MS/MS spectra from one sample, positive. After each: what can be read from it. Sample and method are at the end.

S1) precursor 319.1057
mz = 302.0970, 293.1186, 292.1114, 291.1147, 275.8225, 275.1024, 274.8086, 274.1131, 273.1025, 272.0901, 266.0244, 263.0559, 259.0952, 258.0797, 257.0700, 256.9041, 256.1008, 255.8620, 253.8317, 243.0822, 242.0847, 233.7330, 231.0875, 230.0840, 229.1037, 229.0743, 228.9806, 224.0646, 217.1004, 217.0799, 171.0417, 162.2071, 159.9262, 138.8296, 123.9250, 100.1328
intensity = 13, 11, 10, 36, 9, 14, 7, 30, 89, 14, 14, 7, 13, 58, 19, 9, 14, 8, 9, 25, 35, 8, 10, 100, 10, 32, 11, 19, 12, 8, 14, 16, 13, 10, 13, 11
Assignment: Losses from the precursor: CO to 291.1147, CH2O2 to 273.1025. Eluted at 4.5 min.

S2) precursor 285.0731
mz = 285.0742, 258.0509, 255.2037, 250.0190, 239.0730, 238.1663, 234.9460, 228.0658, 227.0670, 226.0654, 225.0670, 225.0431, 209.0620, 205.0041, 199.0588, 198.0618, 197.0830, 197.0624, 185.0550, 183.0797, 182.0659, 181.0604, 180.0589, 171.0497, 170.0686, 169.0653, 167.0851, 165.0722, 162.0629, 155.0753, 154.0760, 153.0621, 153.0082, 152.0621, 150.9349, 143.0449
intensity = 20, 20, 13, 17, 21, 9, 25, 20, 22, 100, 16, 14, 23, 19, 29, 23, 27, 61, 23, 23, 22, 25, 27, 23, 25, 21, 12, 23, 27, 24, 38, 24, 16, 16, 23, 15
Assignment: The ion is C16H13O5+. This scan alone may not settle the call. Some main peaks are unassigned, so the spectrum may be mixed. Eluted at 4.8 min.

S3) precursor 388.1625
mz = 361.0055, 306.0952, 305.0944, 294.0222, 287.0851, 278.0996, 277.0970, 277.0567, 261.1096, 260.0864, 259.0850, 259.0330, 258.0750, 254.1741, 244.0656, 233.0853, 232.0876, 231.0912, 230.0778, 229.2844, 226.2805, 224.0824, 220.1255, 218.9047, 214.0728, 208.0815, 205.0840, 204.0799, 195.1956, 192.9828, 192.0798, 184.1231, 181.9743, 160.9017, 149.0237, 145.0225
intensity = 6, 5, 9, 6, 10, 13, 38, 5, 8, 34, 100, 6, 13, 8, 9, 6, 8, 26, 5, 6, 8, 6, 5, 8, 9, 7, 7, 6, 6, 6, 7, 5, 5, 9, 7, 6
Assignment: Tentative composition C23H22N3O3+. This scan alone may not settle the call. Eluted at 5.0 min.
Assigned peaks: m/z 149.0237 C8H5O3+; m/z 192.0798 C14H10N+; m/z 204.0799 C15H10N+; m/z 224.0824 C13H10N3O+; m/z 231.0912 C16H11N2+; m/z 232.0876 C15H10N3+; m/z 259.0850 C17H11N2O+; m/z 277.0970 C17H13N2O2+; m/z 287.0851 C18H11N2O2+; m/z 306.0952 C22H12NO+

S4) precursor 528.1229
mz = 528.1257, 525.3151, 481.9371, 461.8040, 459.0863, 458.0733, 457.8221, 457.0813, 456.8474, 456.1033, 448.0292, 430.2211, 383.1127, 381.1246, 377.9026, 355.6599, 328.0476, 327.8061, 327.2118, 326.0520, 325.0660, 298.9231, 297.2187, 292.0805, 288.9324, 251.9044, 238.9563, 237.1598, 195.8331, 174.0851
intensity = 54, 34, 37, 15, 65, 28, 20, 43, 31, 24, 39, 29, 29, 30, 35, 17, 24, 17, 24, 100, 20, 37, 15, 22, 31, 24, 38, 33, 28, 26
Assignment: Not annotated. Eluted at 4.5 min.

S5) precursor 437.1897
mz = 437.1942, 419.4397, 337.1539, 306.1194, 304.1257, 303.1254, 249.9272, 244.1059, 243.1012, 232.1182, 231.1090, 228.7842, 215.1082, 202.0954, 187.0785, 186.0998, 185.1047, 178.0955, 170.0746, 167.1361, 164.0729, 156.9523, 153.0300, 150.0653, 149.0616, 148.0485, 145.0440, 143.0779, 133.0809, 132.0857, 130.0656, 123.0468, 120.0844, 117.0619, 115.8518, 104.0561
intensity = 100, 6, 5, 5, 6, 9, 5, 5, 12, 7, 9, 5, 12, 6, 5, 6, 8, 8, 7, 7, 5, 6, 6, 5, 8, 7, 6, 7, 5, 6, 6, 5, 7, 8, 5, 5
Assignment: Tentative composition C24H30NaO6+. This scan alone may not settle the call. Eluted at 5.4 min.

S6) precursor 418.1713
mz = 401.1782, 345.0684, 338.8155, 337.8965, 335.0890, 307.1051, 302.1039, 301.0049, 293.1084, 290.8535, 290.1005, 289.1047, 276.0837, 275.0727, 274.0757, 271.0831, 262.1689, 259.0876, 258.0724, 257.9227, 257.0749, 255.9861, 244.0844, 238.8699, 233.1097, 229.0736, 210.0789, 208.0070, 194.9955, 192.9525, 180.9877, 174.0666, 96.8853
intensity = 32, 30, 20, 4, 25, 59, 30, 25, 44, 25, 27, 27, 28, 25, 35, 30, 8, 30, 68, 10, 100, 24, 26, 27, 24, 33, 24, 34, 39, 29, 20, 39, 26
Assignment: Tentative composition C24H24N3O4+. This scan alone may not settle the call. Eluted at 5.1 min.
Assigned peaks: m/z 174.0666 C9H8N3O+; m/z 233.1097 C16H13N2+; m/z 259.0876 C17H11N2O+; m/z 275.0727 C18H11O3+; m/z 289.1047 C23H13+; m/z 290.1005 C22H12N+; m/z 293.1084 C21H13N2+; m/z 307.1051 C18H15N2O3+

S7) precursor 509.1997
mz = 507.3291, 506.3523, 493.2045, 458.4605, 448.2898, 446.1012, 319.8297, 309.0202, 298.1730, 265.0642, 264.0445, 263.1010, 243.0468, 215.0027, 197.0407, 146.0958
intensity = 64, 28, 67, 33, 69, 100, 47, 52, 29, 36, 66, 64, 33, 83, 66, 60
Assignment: Tentative composition C29H30N2NaO5+. Another ion of the same compound would help confirm this. Eluted at 5.1 min.

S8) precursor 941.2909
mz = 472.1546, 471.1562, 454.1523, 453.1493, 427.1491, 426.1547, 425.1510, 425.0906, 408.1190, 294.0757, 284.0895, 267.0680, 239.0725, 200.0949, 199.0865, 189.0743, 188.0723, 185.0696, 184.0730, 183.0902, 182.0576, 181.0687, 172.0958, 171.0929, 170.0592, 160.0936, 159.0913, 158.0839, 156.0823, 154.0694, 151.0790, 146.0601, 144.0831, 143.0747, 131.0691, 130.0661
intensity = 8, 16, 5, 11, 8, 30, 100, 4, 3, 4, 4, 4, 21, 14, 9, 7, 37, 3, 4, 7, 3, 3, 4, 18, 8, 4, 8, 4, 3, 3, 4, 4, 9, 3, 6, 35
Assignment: Tentative composition C54H45N4O12+. Another ion of the same compound would help confirm this. Eluted at 5.2 min.
Assigned peaks: m/z 130.0661 C9H8N+; m/z 144.0831 C10H10N+; m/z 159.0913 C10H11N2+; m/z 171.0929 C11H11N2+; m/z 188.0723 C11H10NO2+; m/z 199.0865 C12H11N2O+; m/z 239.0725 C15H11O3+

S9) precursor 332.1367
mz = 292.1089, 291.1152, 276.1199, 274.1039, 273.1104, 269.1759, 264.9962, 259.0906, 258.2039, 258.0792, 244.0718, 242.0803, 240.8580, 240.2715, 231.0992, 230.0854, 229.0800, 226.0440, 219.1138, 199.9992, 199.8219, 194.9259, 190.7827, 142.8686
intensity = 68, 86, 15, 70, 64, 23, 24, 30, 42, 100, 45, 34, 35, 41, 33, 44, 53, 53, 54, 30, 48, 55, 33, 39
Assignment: The ion is C20H18N3O2+. This scan alone may not settle the call. Some main peaks are unassigned, so the spectrum may be mixed. Eluted at 5.3 min.

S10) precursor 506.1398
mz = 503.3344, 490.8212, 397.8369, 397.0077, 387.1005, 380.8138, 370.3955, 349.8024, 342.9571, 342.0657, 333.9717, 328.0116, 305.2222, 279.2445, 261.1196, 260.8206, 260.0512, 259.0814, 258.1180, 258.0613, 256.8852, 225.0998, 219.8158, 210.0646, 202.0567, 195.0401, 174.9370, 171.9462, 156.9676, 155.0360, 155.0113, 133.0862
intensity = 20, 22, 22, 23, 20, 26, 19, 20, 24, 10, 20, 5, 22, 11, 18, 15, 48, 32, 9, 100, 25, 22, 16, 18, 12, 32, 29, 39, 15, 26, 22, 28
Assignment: Not annotated. Eluted at 4.5 min.

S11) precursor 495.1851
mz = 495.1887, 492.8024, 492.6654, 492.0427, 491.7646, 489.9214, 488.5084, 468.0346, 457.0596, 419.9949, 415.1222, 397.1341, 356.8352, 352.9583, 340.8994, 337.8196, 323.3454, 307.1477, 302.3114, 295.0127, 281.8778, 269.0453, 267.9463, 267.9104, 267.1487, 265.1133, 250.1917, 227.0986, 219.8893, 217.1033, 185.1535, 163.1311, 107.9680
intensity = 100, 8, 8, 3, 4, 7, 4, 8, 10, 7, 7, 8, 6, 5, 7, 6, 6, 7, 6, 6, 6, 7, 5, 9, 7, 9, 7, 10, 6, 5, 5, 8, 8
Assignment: The ion is C28H28N2NaO5+. Another ion of the same compound would help confirm this. Eluted at 4.9 min.

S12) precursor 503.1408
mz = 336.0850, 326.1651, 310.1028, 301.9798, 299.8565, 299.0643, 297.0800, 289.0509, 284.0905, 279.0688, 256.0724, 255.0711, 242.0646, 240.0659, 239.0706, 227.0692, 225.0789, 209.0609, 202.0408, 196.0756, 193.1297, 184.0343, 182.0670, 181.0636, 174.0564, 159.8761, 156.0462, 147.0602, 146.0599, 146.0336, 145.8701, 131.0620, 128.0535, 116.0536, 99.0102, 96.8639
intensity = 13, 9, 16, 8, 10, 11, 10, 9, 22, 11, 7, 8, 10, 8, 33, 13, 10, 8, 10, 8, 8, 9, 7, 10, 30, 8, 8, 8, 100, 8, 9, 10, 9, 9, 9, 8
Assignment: Candidate ion formulas, none certain: C20H28N2O11P+ (92% of fragment height). Eluted at 4.8 min.

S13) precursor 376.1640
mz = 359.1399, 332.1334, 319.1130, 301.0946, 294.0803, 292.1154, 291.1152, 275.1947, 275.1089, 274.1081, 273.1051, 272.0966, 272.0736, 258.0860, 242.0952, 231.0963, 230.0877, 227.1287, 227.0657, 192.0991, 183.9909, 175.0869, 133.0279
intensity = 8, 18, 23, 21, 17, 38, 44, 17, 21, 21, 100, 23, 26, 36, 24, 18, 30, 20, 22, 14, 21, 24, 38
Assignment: Ion C22H22N3O3+, likely [M+H]+ of C22H21N3O3; structure open. Eluted at 5.0 min.
Assigned peaks: m/z 133.0279 C8H5O2+; m/z 175.0869 C10H11N2O+; m/z 258.0860 C13H12N3O3+; m/z 272.0736 C18H10NO2+; m/z 273.1051 C18H13N2O+; m/z 291.1152 C18H15N2O2+; m/z 301.0946 C19H13N2O2+; m/z 359.1399 C22H19N2O3+
Structure candidates for C22H21N3O3 [M+H]+, most likely first: COc1cccc(-c2nc(C(=O)NCCCO)cc3c2[nH]c2ccccc23)c1, p=0.34; COc1ccc(-c2nc(C(=O)NCCCO)cc3c2[nH]c2ccccc23)cc1, p=0.15; COCCNC(=O)c1cc2c([nH]c3ccccc32)c(-c2ccc(OC)cc2)n1, p=0.11; COc1ccccc1-c1nc(C(=O)NCCCO)cc2c1[nH]c1ccccc12, p=0.10; something else, p=0.30

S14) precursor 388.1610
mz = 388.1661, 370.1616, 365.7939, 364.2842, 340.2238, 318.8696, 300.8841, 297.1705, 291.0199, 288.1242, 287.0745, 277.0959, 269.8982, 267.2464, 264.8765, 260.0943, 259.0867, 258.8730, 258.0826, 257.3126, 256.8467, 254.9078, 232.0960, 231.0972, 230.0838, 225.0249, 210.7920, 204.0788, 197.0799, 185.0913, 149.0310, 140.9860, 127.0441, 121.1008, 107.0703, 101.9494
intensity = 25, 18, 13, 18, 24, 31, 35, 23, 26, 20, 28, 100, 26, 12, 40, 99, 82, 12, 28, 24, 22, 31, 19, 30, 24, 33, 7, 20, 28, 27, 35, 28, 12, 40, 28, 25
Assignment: Tentative composition C23H22N3O3+. This scan alone may not settle the call. Some main peaks are unassigned, so the spectrum may be mixed. Eluted at 5.1 min.

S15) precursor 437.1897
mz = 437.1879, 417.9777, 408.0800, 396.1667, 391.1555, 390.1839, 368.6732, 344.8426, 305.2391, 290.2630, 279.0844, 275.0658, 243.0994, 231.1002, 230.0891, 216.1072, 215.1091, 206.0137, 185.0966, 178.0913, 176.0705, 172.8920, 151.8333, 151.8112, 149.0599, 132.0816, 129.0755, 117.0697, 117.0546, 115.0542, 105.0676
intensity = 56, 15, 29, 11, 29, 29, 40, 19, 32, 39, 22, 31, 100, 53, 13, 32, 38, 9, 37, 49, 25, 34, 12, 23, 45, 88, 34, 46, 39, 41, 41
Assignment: By mass alone: 132.0816 C9H10N+, 117.0546 C5H9O3+. Eluted at 5.2 min.

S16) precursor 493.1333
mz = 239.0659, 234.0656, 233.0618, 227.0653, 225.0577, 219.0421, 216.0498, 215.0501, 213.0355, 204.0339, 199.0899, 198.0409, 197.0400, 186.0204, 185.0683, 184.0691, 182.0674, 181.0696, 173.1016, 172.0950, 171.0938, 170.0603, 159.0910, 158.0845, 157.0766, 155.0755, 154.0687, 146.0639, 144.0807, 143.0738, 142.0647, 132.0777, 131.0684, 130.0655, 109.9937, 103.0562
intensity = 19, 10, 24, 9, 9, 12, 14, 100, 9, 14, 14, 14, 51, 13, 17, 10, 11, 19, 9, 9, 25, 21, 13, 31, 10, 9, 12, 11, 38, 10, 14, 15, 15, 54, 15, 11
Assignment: [M+Na]+ of C27H22N2O6; best candidate, uncertain: Cc1c(OCC(=O)NC(Cc2c[nH]c3ccccc23)C(=O)O)ccc2c1oc(=O)c1ccccc12. Likely class: Carboxylic acids and derivatives. Another ion of the same compound would help confirm this. Eluted at 5.2 min.
Assigned peaks: m/z 103.0562 C8H7+; m/z 130.0655 C9H8N+; m/z 132.0777 C7H11NNa+; m/z 157.0766 C10H9N2+; m/z 170.0603 C11H8NO+; m/z 171.0938 C11H11N2+; m/z 182.0674 C5H12NO6+; m/z 185.0683 C9H10N2NaO+; m/z 233.0618 C16H9O2+

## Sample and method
MS platform: maXis
Preparation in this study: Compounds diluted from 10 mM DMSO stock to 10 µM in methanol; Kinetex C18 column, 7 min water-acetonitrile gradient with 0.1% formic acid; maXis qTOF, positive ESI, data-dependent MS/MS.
Sample: method: Bruker maXis qTOF, positive ESI, C18 reversed phase LC-MS/MS; run type: standard
Study: NIH Natural Products Library
MassIVE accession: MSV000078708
